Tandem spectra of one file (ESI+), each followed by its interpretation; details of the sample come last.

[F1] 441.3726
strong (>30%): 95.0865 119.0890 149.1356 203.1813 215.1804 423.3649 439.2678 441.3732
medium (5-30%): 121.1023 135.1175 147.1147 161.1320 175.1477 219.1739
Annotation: Ion formula C30H49O2+; adduct and structure open. tR 6.6 min.

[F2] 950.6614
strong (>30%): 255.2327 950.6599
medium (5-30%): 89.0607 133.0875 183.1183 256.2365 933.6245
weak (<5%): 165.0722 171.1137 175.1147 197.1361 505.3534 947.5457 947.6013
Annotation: Tentatively CCCCCCCCCCCCCC(=O)OCCOCCOCCOCCOCCOCCOCCOCCOCCOCCOCCOCCOCCOCCOCCOCCO or a related isomer (C46H92O18, [M+NH4]+). Class: Fatty Acyls. This scan alone may not settle the call. (p = 0.70). tR 6.8 min.
Peaks:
  89.0607 = C4H9O2+
  255.2327 = C16H31O2+
  950.6599 = precursor
Possible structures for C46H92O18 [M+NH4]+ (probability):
  CCCCCCCCCCCCCC(=O)OCCOCCOCCOCCOCCOCCOCCOCCOCCOCCOCCOCCOCCOCCOCCOCCO, p=0.70
  something else, p=0.30

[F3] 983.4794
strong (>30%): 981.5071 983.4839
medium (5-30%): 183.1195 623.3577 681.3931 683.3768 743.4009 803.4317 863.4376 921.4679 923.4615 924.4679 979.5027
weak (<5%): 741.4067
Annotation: Best ion formula, uncertain: C47H76NaO20+. This scan alone may not settle the call. (p = 0.79). tR 6.7 min.
Peaks:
  623.3577 = C35H52NaO8+
  681.3931 = C29H61O17+
  683.3768 = C37H56NaO10+
  743.4009 = C39H60NaO12+
  803.4317 = C36H67O19+ (loss of C11H9NaO)
  923.4615 = C45H72NaO18+ (loss of C2H4O2)
  924.4679 = C45H73NaO18+•
  983.4839 = precursor

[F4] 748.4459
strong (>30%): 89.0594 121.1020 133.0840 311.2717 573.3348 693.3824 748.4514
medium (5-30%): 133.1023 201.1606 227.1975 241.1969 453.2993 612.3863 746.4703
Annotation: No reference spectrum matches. No formula scored well. Low-mass fragments fit 121.1020 C9H13+, 89.0594 C4H9O2+. tR 6.8 min.

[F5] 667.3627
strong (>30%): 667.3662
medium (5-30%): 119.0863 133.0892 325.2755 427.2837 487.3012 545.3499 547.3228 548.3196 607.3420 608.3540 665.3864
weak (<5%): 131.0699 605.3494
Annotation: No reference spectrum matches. No formula scored well. Mass differences fit C2H4O2 to 607.3420, C6H12O6 to 487.3012. Low-mass fragments fit 119.0863 C9H11+. tR 6.8 min.

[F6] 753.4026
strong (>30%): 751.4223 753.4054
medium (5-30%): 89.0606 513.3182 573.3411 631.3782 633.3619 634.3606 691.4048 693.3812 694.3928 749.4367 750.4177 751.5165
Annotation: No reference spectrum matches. No formula scored well. Mass differences fit C2H4O2 to 693.3812, C6H12O6 to 573.3411. tR 6.7 min.

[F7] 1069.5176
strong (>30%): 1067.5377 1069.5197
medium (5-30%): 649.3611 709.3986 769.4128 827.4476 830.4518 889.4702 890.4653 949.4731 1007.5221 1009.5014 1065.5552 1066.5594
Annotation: Best ion formula, uncertain: C51H82NaO22+. (p = 0.59). tR 6.7 min.
Peaks:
  649.3611 = C35H53O11+
  709.3986 = C32H62NaO15+
  769.4128 = C41H62NaO12+
  827.4476 = C35H71O21+
  890.4653 = C45H71NaO16+•
  1007.5221 = C50H80NaO19+ (loss of CH2O3)
  1069.5197 = precursor

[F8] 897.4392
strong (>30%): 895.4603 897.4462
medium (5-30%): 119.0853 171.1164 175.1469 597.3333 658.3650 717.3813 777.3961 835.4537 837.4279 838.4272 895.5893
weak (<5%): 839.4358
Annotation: Likely formula C50H66O13 ([M+Na]+, ion C50H66NaO13+). tR 6.8 min.

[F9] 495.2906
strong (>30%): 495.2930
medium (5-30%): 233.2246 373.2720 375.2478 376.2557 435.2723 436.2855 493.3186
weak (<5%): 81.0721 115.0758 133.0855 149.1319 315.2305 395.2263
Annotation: Best ion formula, uncertain: C25H44NaO8+. This scan alone may not settle the call. (p = 0.79). tR 6.8 min.
Peaks:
  115.0758 = C6H11O2+
  133.0855 = C6H13O3+
  149.1319 = C11H17+
  315.2305 = C19H32NaO2+ (loss of C6H12O6)
  373.2720 = C22H38NaO3+ (loss of C3H6O5)
  435.2723 = C23H40NaO6+ (loss of C2H4O2)
  495.2930 = precursor

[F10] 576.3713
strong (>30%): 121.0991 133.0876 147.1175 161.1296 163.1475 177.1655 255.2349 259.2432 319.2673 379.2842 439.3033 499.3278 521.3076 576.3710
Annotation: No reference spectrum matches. No formula scored well. Low-mass fragments fit 147.1175 C11H15+. tR 6.8 min.

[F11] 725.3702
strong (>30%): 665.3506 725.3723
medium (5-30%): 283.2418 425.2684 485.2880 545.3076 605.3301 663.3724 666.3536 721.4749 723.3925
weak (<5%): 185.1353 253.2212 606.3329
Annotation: Best ion formula, uncertain: C35H58NaO14+. This scan alone may not settle the call. (p = 0.76). tR 6.7 min.
Peaks:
  283.2418 = C21H31+
  425.2684 = C25H38NaO4+
  485.2880 = C27H42NaO6+
  545.3076 = C29H46NaO8+ (loss of C6H12O6)
  605.3301 = C31H50NaO10+ (loss of C4H8O4)
  663.3724 = C34H56NaO11+ (loss of CH2O3)
  665.3506 = C33H54NaO12+ (loss of C2H4O2)
  725.3723 = precursor

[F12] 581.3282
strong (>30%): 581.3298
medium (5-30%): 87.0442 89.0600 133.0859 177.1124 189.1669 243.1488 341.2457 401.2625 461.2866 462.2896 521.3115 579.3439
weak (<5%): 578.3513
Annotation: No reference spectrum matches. No formula scored well. Low-mass fragments fit 133.0859 C6H13O3+, 89.0600 C4H9O2+, 87.0442 C4H7O2+. tR 6.7 min.

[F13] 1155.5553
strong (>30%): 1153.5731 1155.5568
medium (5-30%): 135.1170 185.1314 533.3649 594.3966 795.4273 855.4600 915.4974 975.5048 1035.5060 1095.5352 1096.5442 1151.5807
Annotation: Best ion formula, uncertain: C55H88NaO24+. (p = 0.57). tR 6.8 min.
Peaks:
  135.1170 = C10H15+
  975.5048 = C44H79O23+ (loss of C11H9NaO)
  1035.5060 = C49H79O23+ (loss of C6H9NaO)
  1095.5352 = C53H84NaO22+ (loss of C2H4O2)
  1155.5568 = precursor

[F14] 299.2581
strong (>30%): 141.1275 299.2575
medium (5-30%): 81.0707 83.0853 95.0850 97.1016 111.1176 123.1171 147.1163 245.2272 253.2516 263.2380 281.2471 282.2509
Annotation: Likely formula C18H34O3 ([M+H]+, ion C18H35O3+). Class: Fatty Acyls. (p = 0.88). tR 6.7 min.
Peaks:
  81.0707 = C6H9+
  83.0853 = C6H11+
  95.0850 = C7H11+
  97.1016 = C7H13+
  111.1176 = C8H15+ (loss of C10H20O3)
  123.1171 = C9H15+ (loss of C9H20O3)
  141.1275 = C9H17O+ (loss of C9H18O2)
  147.1163 = C11H15+ (loss of C7H20O3)
  245.2272 = C18H29+ (loss of 3 H2O)
  263.2380 = C18H31O+ (loss of 2 H2O)
  281.2471 = C18H33O2+ (loss of H2O)
  299.2575 = precursor
Possible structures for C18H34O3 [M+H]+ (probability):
  10-Oxooctadecanoic acid, CCCCCCCCC(=O)CCCCCCCCC(=O)O, p=0.26
  FA 18:1+1O, CCCCCCCCC1OC1CCCCCCCC(=O)O, p=0.05
  something else, p=0.69

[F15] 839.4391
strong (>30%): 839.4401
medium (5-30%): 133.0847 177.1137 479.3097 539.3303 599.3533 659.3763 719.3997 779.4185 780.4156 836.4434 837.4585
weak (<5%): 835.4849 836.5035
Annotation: Best ion formula, uncertain: C41H68NaO16+. This scan alone may not settle the call. tR 6.8 min.

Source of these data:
Source: Homo sapiens
Mass spectrometer: maXis
Preparation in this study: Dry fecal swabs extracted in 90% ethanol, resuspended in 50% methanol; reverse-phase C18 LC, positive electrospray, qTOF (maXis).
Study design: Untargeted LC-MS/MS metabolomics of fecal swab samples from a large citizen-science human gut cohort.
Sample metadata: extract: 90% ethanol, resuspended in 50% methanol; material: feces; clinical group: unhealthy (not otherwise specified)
Dataset: AmericanGut3K dataset
